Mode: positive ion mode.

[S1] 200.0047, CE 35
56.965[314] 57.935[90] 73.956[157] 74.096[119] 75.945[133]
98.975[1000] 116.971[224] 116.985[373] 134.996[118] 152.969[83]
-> Reads as inorganic or metal-containing ion. Estimated probability 0.80. The spectrum may be mixed. Elutes at 10.6 min.

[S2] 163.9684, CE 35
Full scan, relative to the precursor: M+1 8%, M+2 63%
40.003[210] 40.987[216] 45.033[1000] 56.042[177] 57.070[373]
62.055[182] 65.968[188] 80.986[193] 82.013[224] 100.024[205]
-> No confident match or formula. Elutes at 10.8 min.

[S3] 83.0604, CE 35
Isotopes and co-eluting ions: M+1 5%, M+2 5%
42.034[1000](C2H4N+) 83.060[114](C4H7N2+ (precursor))
-> Ion formula C4H7N2+; adduct and structure open. May be an in-source fragment. Estimated probability 0.99. Elutes at 10.7 min.

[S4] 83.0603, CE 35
42.034[1000](C2H4N+) 83.060[108](C4H7N2+ (precursor))
-> Ion formula C4H7N2+; adduct and structure open. May be an in-source fragment. Estimated probability 0.99. Elutes at 10.6 min.

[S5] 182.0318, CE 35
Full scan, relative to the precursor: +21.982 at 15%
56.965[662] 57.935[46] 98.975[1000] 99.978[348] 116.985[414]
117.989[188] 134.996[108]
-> Reads as inorganic or metal-containing ion. Estimated probability 0.80. Elutes at 10.8 min.

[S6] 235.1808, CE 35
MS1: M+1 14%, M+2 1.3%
58.065[36] 86.096[1000](C5H12N+)
-> Ion C14H23N2O+, likely [M+H]+ of C14H22N2O; structure open. Estimated probability 0.99. Elutes at 10.7 min.

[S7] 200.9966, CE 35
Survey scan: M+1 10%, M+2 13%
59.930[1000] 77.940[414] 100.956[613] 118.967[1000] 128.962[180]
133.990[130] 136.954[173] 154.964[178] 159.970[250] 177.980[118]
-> Reads as inorganic or metal-containing ion. Estimated probability 0.80. Elutes at 10.6 min.

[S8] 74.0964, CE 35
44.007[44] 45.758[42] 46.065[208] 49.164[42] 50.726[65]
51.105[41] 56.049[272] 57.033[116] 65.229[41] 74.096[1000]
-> Ion formula C4H12N+; adduct and structure open. A better scan would help confirm this. Elutes at 10.7 min.

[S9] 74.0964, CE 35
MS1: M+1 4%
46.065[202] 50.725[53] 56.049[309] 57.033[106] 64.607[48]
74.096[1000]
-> Ion formula C4H12N+; adduct and structure open. Elutes at 10.8 min.

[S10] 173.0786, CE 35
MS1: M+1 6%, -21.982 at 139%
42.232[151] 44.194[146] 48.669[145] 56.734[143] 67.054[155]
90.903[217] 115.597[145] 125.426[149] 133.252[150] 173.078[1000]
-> Ion formula probably C6H14NaO4+. A better scan would help confirm this. Some main peaks are unassigned, so the spectrum may be mixed. Elutes at 10.8 min.

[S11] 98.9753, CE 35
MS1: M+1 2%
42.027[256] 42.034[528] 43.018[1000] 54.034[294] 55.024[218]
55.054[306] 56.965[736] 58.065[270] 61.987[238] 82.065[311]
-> Mass differences fit C2H2O to 56.965. Elutes at 10.8 min.

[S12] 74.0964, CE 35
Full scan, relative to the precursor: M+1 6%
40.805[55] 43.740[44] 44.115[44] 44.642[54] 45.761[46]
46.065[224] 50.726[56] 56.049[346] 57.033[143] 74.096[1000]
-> Ion formula C4H12N+; adduct and structure open. Elutes at 10.7 min.

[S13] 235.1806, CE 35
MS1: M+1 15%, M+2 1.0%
58.065[37] 86.096[1000](C5H12N+)
-> Ion C14H23N2O+, likely [M+H]+ of C14H22N2O; structure open. Estimated probability 0.99. Elutes at 10.8 min.

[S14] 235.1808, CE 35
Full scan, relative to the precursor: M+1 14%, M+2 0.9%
58.065[40](C3H8N+) 86.096[1000](C5H12N+)
-> Ion C14H23N2O+, likely [M+H]+ of C14H22N2O; structure open. Estimated probability 0.99. Elutes at 10.8 min.

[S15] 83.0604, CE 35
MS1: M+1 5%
42.034[1000](C2H4N+) 83.060[107](C4H7N2+ (precursor))
-> Ion formula C4H7N2+; adduct and structure open. Estimated probability 0.99. Elutes at 10.8 min.

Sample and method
Source: Homo sapiens
Instrument: Thermo Orbitrap Fusion Lumos Tribrid
Clinical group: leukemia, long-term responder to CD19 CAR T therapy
Method: HILIC positive
Treatment: CD19 CAR T cell therapy
Material: bone marrow serum
Time: day 28 after CAR T infusion
Run details: sample source: Bone marrow serum
Study: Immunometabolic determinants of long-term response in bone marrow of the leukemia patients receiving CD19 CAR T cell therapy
